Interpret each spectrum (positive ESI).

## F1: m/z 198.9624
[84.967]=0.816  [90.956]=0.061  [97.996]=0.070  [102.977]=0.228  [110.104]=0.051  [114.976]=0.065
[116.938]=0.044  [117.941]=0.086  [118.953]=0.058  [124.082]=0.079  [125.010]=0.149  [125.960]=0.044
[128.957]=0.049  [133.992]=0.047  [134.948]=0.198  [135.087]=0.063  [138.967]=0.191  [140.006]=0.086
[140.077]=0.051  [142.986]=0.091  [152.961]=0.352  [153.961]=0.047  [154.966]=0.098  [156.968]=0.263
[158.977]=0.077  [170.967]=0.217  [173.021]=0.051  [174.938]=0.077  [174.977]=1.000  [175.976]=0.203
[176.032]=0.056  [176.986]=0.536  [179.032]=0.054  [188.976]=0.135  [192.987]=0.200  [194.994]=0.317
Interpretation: Likely inorganic or metal-containing ion. Observed at 1.9 min.

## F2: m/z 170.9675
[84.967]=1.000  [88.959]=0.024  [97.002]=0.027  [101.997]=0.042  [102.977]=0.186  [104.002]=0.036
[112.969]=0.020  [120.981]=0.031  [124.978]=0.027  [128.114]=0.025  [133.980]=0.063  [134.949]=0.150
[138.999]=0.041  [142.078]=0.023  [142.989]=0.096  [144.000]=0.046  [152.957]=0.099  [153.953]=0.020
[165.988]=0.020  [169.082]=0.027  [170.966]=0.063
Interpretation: Likely inorganic or metal-containing ion. Observed at 2.1 min.

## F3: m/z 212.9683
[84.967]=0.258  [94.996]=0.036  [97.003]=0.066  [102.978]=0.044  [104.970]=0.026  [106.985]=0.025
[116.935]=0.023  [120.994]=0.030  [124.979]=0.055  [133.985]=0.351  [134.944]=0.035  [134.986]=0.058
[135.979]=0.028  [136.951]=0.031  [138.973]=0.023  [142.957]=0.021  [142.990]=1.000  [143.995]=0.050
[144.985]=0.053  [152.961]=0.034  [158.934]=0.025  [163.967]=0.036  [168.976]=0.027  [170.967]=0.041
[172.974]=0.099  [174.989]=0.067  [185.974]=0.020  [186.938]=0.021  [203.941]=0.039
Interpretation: Likely inorganic or metal-containing ion. Observed at 2.0 min.

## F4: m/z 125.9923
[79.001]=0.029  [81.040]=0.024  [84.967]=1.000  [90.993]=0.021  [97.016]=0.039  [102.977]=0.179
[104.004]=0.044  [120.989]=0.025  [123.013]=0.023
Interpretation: Likely inorganic or metal-containing ion. Observed at 2.1 min.

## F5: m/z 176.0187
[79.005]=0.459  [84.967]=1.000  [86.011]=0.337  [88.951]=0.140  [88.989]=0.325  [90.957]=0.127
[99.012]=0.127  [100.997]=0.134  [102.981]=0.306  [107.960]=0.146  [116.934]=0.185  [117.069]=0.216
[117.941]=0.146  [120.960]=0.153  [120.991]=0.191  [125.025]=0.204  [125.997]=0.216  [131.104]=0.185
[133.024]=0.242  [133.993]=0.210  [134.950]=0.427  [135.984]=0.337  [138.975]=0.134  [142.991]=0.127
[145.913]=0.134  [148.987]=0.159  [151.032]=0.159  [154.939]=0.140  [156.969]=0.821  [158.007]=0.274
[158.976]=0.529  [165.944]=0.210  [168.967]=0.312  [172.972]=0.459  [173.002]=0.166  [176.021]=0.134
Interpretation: No confident match or formula. Observed at 1.9 min.

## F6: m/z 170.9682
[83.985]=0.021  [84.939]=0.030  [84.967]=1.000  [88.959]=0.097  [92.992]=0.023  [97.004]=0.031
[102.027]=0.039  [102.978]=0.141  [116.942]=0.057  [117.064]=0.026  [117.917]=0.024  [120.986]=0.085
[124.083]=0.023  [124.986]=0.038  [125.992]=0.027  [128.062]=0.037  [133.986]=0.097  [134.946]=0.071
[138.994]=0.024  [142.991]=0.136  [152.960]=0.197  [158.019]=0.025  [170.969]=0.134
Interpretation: Likely inorganic or metal-containing ion. Observed at 2.1 min.

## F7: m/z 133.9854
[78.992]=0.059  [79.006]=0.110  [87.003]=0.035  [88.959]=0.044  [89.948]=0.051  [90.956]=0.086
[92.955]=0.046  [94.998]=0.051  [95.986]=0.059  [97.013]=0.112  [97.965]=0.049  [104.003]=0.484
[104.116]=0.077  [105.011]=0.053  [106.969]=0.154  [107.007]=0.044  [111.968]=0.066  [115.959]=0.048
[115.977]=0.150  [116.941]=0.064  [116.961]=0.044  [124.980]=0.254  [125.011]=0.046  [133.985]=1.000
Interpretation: Likely inorganic or metal-containing ion. A better scan would help confirm this. Observed at 2.0 min.

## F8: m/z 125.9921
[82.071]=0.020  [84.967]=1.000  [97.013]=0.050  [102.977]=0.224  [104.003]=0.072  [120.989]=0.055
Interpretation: Likely inorganic or metal-containing ion. Observed at 2.0 min.

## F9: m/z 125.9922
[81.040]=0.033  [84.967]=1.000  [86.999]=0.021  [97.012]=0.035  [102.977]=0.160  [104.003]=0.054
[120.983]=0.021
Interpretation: Likely inorganic or metal-containing ion. Observed at 2.1 min.

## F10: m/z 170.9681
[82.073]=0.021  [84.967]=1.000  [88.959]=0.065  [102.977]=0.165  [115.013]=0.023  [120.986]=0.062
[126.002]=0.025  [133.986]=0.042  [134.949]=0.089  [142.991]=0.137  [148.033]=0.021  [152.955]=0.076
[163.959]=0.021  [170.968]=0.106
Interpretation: Likely inorganic or metal-containing ion. Observed at 1.9 min.

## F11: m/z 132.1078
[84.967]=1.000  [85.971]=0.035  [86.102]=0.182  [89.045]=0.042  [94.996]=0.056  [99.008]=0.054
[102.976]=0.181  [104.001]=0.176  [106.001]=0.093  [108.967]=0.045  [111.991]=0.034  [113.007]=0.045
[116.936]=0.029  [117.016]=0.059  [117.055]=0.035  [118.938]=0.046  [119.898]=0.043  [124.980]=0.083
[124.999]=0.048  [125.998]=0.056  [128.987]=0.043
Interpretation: Losses from the precursor: CH2O2 to 86.102. Observed at 2.0 min.

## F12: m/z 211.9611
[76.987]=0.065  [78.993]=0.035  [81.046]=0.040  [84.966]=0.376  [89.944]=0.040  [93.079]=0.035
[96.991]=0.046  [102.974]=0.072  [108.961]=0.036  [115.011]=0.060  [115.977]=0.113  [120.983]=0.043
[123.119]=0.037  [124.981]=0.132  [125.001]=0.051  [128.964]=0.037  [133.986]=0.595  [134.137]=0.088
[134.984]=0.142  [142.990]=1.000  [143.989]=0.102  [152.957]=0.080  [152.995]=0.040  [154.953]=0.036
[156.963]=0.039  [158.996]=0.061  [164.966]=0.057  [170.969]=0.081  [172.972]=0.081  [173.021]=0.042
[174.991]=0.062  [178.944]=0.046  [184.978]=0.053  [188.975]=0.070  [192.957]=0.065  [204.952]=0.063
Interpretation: Likely inorganic or metal-containing ion. Observed at 2.0 min.

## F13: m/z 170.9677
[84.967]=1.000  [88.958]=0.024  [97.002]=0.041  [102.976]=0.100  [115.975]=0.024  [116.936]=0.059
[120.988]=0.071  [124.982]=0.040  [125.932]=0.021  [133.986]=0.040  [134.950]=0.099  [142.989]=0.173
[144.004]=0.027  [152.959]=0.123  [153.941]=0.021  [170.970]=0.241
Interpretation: Likely inorganic or metal-containing ion. Observed at 2.0 min.

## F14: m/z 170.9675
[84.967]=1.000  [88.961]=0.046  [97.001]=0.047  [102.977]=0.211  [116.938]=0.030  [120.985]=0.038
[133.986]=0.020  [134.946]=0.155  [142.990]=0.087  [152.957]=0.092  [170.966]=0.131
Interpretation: Likely inorganic or metal-containing ion. Observed at 2.0 min.

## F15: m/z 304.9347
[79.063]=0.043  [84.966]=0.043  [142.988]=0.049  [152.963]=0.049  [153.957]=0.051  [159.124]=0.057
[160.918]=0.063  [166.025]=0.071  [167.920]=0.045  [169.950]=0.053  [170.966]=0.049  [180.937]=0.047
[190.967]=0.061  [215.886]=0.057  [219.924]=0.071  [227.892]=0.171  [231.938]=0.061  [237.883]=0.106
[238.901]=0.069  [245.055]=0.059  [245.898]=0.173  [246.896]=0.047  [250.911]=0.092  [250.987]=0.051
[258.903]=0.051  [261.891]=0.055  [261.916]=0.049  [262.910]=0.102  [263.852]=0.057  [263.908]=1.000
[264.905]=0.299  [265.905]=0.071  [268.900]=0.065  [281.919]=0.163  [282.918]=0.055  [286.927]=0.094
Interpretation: Likely inorganic or metal-containing ion. A better scan would help confirm this. Observed at 2.0 min.

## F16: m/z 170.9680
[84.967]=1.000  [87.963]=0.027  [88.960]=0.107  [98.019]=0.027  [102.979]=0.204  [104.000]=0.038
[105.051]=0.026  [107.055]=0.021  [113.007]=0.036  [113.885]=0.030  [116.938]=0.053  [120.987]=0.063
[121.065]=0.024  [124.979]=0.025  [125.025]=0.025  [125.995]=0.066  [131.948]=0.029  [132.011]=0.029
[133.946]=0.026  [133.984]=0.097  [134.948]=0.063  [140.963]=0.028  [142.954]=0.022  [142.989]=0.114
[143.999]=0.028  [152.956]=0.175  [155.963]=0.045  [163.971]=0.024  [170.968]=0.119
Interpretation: Likely inorganic or metal-containing ion. Observed at 2.0 min.

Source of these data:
Source: Mus musculus
Acquired on: impact
Sample: extract: organic (dichloromethane:methanol 3:1); material: ear tissue, lesion-adjacent edge or matched edge; time: 8 weeks post-infection; treatment: uninfected control
Dataset: Leishmania major ear infection Apr 2017
